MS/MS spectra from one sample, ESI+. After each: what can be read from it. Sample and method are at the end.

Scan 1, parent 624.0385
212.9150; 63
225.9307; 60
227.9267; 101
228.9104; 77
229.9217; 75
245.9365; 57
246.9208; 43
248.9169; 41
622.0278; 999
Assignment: Likely inorganic or metal-containing ion. (p = 0.80). Eluted at 1.0 min.

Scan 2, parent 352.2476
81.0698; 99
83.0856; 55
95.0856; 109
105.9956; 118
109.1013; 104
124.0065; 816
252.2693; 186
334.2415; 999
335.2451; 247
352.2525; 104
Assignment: Small ions: 109.1013 C8H13+, 95.0856 C7H11+, 83.0856 C6H11+, 81.0698 C6H9+. No formula scored well. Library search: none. Eluted at 14.7 min.

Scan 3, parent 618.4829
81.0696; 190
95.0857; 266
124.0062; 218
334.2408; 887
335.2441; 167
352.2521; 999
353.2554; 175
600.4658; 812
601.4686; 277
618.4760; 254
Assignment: Small ions: 95.0857 C7H11+, 81.0696 C6H9+. No formula scored well. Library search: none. Eluted at 16.4 min.

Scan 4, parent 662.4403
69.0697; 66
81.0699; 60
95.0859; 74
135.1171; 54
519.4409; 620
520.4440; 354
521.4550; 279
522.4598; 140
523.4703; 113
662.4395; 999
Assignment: Small ions: 135.1171 C10H15+, 95.0859 C7H11+, 81.0699 C6H9+, 69.0697 C5H9+. Candidate ion formulas, none certain: C34H65NO9P+ 0.34. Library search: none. Eluted at 16.8 min.

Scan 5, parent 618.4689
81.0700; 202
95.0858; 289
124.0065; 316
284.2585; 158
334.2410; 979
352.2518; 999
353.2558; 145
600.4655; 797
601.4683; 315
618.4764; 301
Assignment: Small ions: 95.0858 C7H11+, 81.0700 C6H9+. No formula scored well. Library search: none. Eluted at 16.9 min.

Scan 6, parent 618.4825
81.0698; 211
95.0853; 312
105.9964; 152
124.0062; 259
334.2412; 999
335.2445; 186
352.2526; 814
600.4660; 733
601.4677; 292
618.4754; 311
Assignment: Small ions: 95.0853 C7H11+, 81.0698 C6H9+. No formula scored well. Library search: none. Eluted at 17.0 min.

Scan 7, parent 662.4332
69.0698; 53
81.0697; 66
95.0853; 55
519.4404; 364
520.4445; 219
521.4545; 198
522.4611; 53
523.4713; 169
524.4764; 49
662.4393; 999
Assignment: Small ions: 95.0853 C7H11+, 81.0697 C6H9+, 69.0698 C5H9+. No formula scored well. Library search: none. Eluted at 17.3 min.

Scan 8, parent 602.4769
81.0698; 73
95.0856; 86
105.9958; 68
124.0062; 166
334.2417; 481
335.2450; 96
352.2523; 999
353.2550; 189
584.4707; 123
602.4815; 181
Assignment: Small ions: 95.0856 C7H11+, 81.0698 C6H9+. No formula scored well. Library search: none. Eluted at 18.3 min.

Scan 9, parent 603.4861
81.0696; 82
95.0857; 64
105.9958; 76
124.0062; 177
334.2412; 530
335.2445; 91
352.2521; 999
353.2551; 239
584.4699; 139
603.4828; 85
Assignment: Small ions: 95.0857 C7H11+, 81.0696 C6H9+. No formula scored well. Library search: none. Eluted at 18.4 min.

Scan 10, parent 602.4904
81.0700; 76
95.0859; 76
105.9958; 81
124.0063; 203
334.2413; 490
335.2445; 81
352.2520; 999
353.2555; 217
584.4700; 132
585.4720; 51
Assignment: Small ions: 95.0859 C7H11+, 81.0700 C6H9+. No formula scored well. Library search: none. Eluted at 18.4 min.

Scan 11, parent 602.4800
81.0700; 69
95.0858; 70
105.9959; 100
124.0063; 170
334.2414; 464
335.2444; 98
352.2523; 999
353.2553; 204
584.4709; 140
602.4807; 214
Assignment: Neutral losses: H2O to 584.4709. Small ions: 95.0858 C7H11+, 81.0700 C6H9+. No formula scored well. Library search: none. Eluted at 19.0 min.

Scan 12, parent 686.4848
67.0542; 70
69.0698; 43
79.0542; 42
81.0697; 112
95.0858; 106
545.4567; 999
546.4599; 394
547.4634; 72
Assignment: Small ions: 95.0858 C7H11+, 81.0697 C6H9+, 67.0542 C5H7+. No formula scored well. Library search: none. Eluted at 19.0 min.

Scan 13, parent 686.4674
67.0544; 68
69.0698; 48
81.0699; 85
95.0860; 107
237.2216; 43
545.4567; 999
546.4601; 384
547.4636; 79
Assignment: Small ions: 95.0860 C7H11+, 81.0699 C6H9+, 67.0544 C5H7+. No formula scored well. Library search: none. Eluted at 19.1 min.

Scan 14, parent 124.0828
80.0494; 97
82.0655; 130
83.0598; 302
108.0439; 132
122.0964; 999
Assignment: No formula scored well. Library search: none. Eluted at 19.3 min.

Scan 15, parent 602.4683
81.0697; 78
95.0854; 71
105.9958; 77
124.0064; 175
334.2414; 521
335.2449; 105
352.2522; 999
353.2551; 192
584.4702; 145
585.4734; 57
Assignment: Small ions: 95.0854 C7H11+, 81.0697 C6H9+. No formula scored well. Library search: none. Eluted at 19.3 min.

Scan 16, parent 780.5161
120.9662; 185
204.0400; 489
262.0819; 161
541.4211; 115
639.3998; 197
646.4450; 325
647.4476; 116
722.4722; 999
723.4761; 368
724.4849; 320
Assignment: No formula scored well. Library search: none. Eluted at 19.4 min.

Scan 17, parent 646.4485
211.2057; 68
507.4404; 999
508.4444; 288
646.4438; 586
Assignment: Candidate ion formulas, none certain: C34H65NO8P+ 0.14. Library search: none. Eluted at 20.5 min.

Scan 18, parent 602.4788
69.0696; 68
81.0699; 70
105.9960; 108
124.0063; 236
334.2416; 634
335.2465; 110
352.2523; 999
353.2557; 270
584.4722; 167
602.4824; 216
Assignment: Small ions: 81.0699 C6H9+, 69.0696 C5H9+. No formula scored well. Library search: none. Eluted at 20.6 min.

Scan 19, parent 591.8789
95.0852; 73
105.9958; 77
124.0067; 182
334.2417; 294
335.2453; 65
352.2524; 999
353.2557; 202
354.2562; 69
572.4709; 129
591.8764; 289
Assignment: Small ions: 95.0852 C7H11+. No formula scored well. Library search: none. Eluted at 20.7 min.

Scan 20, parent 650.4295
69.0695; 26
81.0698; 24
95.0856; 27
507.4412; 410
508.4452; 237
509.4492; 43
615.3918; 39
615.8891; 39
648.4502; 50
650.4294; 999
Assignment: Small ions: 95.0856 C7H11+, 81.0698 C6H9+, 69.0695 C5H9+. No formula scored well. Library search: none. Eluted at 20.8 min.

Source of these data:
The study covers: Alphaproteobacteria, Gammaproteobacteria, Epsilonproteobacteria, Rubrobacteridae
Acquired on: maXis
Study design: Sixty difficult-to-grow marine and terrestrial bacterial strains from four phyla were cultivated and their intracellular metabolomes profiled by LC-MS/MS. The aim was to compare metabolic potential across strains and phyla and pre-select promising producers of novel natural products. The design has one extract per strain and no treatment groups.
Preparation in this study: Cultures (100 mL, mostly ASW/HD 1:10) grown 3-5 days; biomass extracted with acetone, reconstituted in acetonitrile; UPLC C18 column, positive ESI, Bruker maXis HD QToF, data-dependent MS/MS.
Sample: method: C18 reversed phase, positive ESI, maXis QToF; material: bacterial cells; extract: acetone extract of biomass
Data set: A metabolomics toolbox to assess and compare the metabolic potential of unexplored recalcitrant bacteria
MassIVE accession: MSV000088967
